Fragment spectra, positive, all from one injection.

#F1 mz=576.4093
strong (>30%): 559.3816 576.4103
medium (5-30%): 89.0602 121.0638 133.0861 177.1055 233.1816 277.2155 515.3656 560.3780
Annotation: Composition C30H58NO9+; not identified further. Class: Benzene and substituted derivatives. This scan alone may not settle the call. Confidence 0.98. Retention 14.7 min.
Peak formulas, by exact mass: 89.0602 = C4H9O2+ | 121.0638 = C8H9O+ | 133.0861 = C6H13O3+ | 277.2155 = C18H29O2+ | 559.3816 = C30H55O9+ loss of NH3 | 560.3780 = C29H54NO9+ loss of CH4 | 576.4103 = C30H58NO9+ precursor

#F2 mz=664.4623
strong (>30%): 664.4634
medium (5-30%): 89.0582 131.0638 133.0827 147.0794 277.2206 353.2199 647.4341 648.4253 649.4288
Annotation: Tentative composition C34H66NO11+. Retention 14.7 min.

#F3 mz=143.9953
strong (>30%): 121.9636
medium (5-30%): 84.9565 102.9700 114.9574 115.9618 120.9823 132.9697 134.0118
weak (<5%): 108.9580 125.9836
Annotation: Reads as inorganic or metal-containing ion. This scan alone may not settle the call. Confidence 0.76. Retention 14.7 min.

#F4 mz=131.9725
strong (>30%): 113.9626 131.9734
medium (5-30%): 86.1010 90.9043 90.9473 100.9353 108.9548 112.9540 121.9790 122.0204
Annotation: Reads as iron adduct ion (FeC2H6NO2+). This scan alone may not settle the call. Confidence 0.95. Retention 14.8 min.

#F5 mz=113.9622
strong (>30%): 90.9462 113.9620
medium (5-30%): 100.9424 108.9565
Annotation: Reads as inorganic or metal-containing ion. This scan alone may not settle the call. Confidence 0.74. Retention 14.8 min.

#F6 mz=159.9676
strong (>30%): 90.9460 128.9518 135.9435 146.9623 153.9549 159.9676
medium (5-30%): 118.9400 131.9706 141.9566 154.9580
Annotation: Reads as inorganic or metal-containing ion. Confidence 0.80. Retention 14.9 min.

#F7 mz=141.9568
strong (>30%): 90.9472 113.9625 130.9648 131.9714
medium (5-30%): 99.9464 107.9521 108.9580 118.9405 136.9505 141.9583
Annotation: Reads as inorganic or metal-containing ion. Confidence 0.80. Retention 14.9 min.

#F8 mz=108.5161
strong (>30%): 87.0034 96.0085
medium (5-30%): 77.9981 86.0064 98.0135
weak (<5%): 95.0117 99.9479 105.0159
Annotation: Reads as inorganic or metal-containing ion. This scan alone may not settle the call. Confidence 0.73. Retention 14.9 min.

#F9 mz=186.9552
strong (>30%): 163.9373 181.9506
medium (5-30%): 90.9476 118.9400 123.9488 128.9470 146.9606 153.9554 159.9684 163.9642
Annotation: Reads as inorganic or metal-containing ion. Confidence 0.80. Retention 14.9 min.

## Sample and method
Species: Citrus sinensis
Acquired on: maXis 4G
Extract: ethanol (100%)
Material: leaf
Data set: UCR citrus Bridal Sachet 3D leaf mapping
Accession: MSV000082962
